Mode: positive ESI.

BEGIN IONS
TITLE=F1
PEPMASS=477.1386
97.027 164 C5H5O2+
123.044 139 C7H7O2+
127.037 72 C6H7O3+
163.039 999 C9H7O3+
164.038 80
269.074 97
279.069 65 C10H15O9+
297.072 146 C17H13O5+
315.088 220 C17H15O6+
325.095 139 C15H17O8+
END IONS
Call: Ion formula probably C23H25O11+. Retention time: 4.8 min.

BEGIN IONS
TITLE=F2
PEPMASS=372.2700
121.102 68 C9H13+
135.117 97 C10H15+
255.210 103 C19H27+
273.221 77 C19H29O+ (loss of CH9NO4)
283.203 151 C20H27O+ (loss of H11NO4)
301.216 521 C20H29O2+ (loss of H9NO3)
302.218 90
319.227 999 C20H31O3+ (loss of 2 H2O + NH3)
320.228 345
337.247 98
END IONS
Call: Ion formula C20H38NO5+; adduct and structure open. A better scan would help confirm this. Retention time: 8.5 min.

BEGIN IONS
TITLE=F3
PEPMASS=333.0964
109.063 32
136.016 36
163.038 175 C9H7O3+
164.013 35
182.018 127
197.045 999 C9H9O5+
198.046 175
333.096 64 precursor
END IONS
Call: Ion formula probably C17H17O7+. Retention time: 9.4 min.
Structure candidates for C17H16O7 [M+H]+, most likely first: COc1c(O)cc2c(c1OC)OC(c1cc(O)ccc1O)CC2=O: 8% | Dioclein, COc1cc2c(c(O)c1OC)C(=O)CC(c1cc(O)ccc1O)O2: 8% | 5,2',5'-trihydroxy-7,8-dimethoxyflavanone, COc1cc(O)c2c(c1OC)OC(c1cc(O)ccc1O)CC2=O: 4% | CCOc1c(O)cc2c(c1O)C(=O)CC(c1cccc(O)c1O)O2: 3% | none of these: 77%

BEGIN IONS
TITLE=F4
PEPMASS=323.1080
145.027 254 C9H5O2+
163.042 33
177.055 999 C10H9O3+
178.058 163
231.079 34
END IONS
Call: [M+H-H2O]+ of C16H20O8; a weak lead is COc1cc(C=CC(=O)OC2C(C)OC(O)C(O)C2O)ccc1O or something close to it. Likely class: Cinnamic acids and derivatives. Retention time: 8.6 min.
Structure candidates for C16H20O8 [M+H-H2O]+, most likely first: COc1cc(C=CC(=O)OC2C(C)OC(O)C(O)C2O)ccc1O: 40% | COc1cc(C=CC(=O)OC2C(O)C(C)OC(O)C2O)ccc1O: 6% | COc1cc(C=CC(=O)OC2C(O)OC(C)C(O)C2O)ccc1O: 6% | none of these: 48%

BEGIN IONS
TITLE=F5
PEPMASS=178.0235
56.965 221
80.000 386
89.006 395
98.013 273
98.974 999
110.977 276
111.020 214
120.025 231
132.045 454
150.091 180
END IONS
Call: Likely calcium adduct ion: CaC3H10N2O4+. Retention time: 0.8 min.

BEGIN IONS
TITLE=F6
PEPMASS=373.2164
95.085 243 C7H11+
109.101 831 C8H13+
119.083 250
133.101 199 C10H13+
135.116 999 C10H15+
137.097 301 C9H13O+
151.148 217 C11H19+
175.147 602 C13H19+
193.159 806 C13H21O+
211.170 973 C13H23O2+
END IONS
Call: C19H33O7+; most likely C19H32O7 as [M+H]+. No structure assigned. Likely class: Fatty Acyls. Retention time: 6.7 min.
Structure candidates for C19H32O7 [M+H]+, most likely first: CC1=CC(=O)CC(C)(C)C1CCC(C)OC1OC(CO)C(O)C(O)C1O: 12% | none of these: 88%

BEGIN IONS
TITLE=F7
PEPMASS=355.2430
81.069 639 C6H9+
95.086 813 C7H11+
107.087 999 C8H11+
121.101 913 C9H13+
135.116 617 C10H15+
147.116 613 C11H15+
149.134 629 C11H17+
161.133 617 C12H17+
175.149 669 C13H19+
301.215 738 C20H29O2+ (loss of 3 H2O)
END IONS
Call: Ion formula probably C20H35O5+. A better scan would help confirm this. Retention time: 10.5 min.

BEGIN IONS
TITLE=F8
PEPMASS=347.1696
81.070 156 C6H9+
85.027 50 C4H5O2+
93.073 58
121.100 81 C9H13+
123.116 57 C9H15+
125.057 40
139.112 113 C9H15O+
167.107 122 C10H15O2+
185.117 999 C10H17O3+
186.120 112
END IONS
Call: Ion formula probably C16H27O8+. Retention time: 3.8 min.
Structure candidates for C16H26O8 [M+H]+, most likely first: nepetaside, CC1COC(=O)C2C(C)C(OC3OC(CO)C(O)C(O)C3O)CC12: 9% | CC1CCC2C(COC3OC(CO)C(O)C(O)C3O)COC(=O)C12: 3% | none of these: 88%

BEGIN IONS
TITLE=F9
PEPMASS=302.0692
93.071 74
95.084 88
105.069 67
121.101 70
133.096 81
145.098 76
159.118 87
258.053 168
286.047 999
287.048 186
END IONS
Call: Ion formula probably C15H12NO6+. Retention time: 9.5 min.

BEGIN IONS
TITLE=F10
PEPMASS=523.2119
93.069 352 C7H9+
107.084 226 C8H11+
121.102 999 C9H13+
122.103 164
149.063 187
149.094 686 C10H13O+
167.106 263 C10H15O2+
177.055 528 C10H9O3+
195.068 173
311.146 272
END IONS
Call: Ion formula probably C26H35O11+. This ion alone may not settle the call. Retention time: 6.9 min.

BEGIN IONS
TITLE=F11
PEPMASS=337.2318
81.070 606 C6H9+
93.070 780 C7H9+
95.085 985
107.085 999 C8H11+
109.102 898 C8H13+
121.103 537
123.115 514
135.116 580
149.132 668 C11H17+
175.147 657
END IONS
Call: Ion formula probably C18H34NaO4+. The call may need more than this one scan. Retention time: 10.5 min.

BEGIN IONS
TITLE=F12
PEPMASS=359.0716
285.039 84 C15H9O6+ (loss of C3H6O2)
300.062 169
303.050 259 C15H11O7+ (loss of C3H4O)
311.054 260 C17H11O6+ (loss of CH4O2)
327.052 89 C17H11O7+ (loss of CH4O)
328.058 999
329.064 92
331.045 164 C16H11O8+ (loss of C2H4)
345.061 618 C17H13O8+ (loss of CH2)
346.068 724
END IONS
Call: Ion formula probably C18H15O8+. Retention time: 10.2 min.

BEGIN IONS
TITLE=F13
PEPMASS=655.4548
235.169 98 C15H23O2+
255.214 81
257.224 77 C19H29+
273.217 180
283.206 142 C20H27O+
301.215 872 C20H29O2+
302.220 220
319.224 999 C20H31O3+
320.233 246
337.239 221 C20H33O4+
END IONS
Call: Ion formula probably C40H63O7+. Retention time: 10.9 min.

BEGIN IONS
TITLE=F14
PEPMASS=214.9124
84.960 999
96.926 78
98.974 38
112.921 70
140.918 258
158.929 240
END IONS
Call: Reads as inorganic or metal-containing ion. Retention time: 0.8 min.

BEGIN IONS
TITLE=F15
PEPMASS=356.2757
81.069 999 C6H9+
95.086 931 C7H11+
107.085 558 C8H11+
109.103 815 C8H13+
121.100 979 C9H13+
123.119 509
133.101 518 C10H13+
135.118 452 C10H15+
147.119 439
149.132 679 C11H17+
END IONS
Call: C20H38NO4+; most likely C20H34O4 as [M+NH4]+. No structure assigned. Retention time: 10.8 min.

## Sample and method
Species: Eremophila fraseri
Acquired on: micrOTOF-Q II
Phylogenetic clade: h11
Setting: eremean
Material: leaf extract
Study: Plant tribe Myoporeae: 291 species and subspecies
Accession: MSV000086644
